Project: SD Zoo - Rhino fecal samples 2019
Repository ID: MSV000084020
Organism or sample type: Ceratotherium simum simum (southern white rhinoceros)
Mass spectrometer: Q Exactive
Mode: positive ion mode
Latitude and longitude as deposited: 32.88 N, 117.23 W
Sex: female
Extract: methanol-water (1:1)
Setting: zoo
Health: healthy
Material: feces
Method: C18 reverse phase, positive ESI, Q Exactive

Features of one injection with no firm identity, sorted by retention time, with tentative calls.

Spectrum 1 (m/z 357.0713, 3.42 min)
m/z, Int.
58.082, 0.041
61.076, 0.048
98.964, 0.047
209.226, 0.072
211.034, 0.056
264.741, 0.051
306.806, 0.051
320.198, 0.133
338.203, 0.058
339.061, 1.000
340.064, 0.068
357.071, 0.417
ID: Losses from the precursor: H2O to 339.061. Tentative formulas, best first: C17H13N2O7+ (score 0.58, explains 35%). The first would be C17H12N2O7 as [M+H]+.

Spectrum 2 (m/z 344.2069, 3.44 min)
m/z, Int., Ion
83.050, 0.048, C5H7O+
100.076, 1.000, C5H10NO+
101.060, 0.053, C5H9O2+
109.101, 0.059, C8H13+
111.044, 0.119, C6H7O2+
118.086, 0.116, C5H12NO2+
135.117, 0.069, C10H15+
145.102, 0.051, C11H13+
153.128, 0.065, C10H17O+
163.112, 0.138, C11H15O+
181.123, 0.201, C11H17O2+
191.107, 0.181, 
209.116, 0.064, 
227.127, 0.174, C12H19O4+
ID: Ion C17H30NO6+, likely [M+H]+ of C17H29NO6; structure open.

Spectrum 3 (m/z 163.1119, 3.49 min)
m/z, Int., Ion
79.054, 0.137, C6H7+ (loss of C5H8O)
81.070, 0.122, C6H9+ (loss of C5H6O)
91.054, 0.090, C7H7+ (loss of C4H8O)
93.070, 0.190, C7H9+ (loss of C4H6O)
107.086, 0.138, C8H11+ (loss of C3H4O)
113.964, 0.253, 
119.086, 0.134, C9H11+ (loss of C2H4O)
121.065, 0.102, C8H9O+ (loss of C3H6)
121.101, 0.163, C9H13+ (loss of C2H2O)
135.117, 0.183, C10H15+ (loss of CO)
139.982, 0.135, 
140.030, 0.092, 
145.102, 0.200, C11H13+ (loss of H2O)
163.112, 1.000, precursor
ID: Ion formula C11H15O+; adduct and structure open.
